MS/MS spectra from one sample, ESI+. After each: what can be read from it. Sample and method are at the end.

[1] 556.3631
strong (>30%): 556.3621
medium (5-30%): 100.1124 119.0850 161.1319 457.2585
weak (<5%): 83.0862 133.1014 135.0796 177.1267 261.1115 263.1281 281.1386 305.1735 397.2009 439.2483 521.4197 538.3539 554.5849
Tentative formulas, best first: C33H50NO6+, score 0.86. If C33H50NO6+: peaks explained: 538.3539 C33H48NO5+, 457.2585 C27H37O6+, 439.2483 C27H35O5+, 397.2009 C24H29O5+, 305.1735 C18H25O4+, 281.1386 C15H21O5+, 263.1281 C15H19O4+, 261.1115 C15H17O4+, 177.1267 C12H17O+, 161.1319 C12H17+, 135.0796 C9H11O+, 133.1014 C10H13+, 119.0850 C9H11+, 100.1124 C6H14N+, 83.0862 C6H11+. RT = 0.9 min

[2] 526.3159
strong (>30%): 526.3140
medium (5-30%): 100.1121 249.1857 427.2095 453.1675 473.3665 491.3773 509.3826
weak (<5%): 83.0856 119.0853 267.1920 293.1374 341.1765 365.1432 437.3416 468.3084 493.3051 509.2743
By mass alone: 119.0853 C9H11+, 100.1121 C6H14N+, 83.0856 C6H11+. RT = 1.0 min

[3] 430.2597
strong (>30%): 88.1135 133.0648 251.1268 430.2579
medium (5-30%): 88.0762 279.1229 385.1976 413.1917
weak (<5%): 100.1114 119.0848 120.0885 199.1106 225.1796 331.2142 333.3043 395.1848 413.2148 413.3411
By mass alone: 119.0848 C9H11+, 100.1114 C6H14N+, 88.0762 C4H10NO+. RT = 1.0 min

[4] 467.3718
strong (>30%): 403.3576 [C27H47O2+ (loss of CH2O2 + H2O)] 413.3432 [C28H45O2+ (loss of 3 H2O)] 431.3521 [C28H47O3+ (loss of 2 H2O)] 449.3592 [C28H49O4+ (loss of H2O)] 467.3740 [C28H51O5+ precursor]
medium (5-30%): 100.1138 279.2386 291.2340 305.2498 347.1520 368.3072 389.3377 394.0884 395.3260 407.1593 407.2401 414.3100 450.1563
Ion formula probably C28H51O5+. This scan alone may not settle the call. RT = 1.0 min

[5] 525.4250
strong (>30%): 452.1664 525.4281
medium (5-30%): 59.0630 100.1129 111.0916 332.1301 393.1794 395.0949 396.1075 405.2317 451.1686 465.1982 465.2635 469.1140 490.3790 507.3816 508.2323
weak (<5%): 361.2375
By mass alone: 111.0916 C6H11N2+, 100.1129 C6H14N+. RT = 1.0 min

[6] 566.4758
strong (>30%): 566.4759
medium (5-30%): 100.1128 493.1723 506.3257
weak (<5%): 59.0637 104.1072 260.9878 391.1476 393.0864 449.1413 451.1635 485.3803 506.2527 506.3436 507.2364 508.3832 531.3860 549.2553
By mass alone: 104.1072 C5H14NO+, 100.1128 C6H14N+. RT = 1.0 min

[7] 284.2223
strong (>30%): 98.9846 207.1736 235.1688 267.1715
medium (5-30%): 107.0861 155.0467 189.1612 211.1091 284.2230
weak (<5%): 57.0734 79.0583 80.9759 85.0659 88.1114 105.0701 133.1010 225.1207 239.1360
The ion is C16H30NO3+. This scan alone may not settle the call. Some main peaks are unassigned, so the spectrum may be mixed. RT = 1.0 min

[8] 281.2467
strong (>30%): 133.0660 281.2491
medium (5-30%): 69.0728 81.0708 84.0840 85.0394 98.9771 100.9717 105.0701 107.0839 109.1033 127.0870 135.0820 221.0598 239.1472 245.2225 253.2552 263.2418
The ion is C18H33O2+. This scan alone may not settle the call. RT = 1.0 min

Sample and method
Species: Homo sapiens
Clinical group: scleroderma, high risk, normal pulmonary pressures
Treatment: peak exercise
Material: plasma
Method: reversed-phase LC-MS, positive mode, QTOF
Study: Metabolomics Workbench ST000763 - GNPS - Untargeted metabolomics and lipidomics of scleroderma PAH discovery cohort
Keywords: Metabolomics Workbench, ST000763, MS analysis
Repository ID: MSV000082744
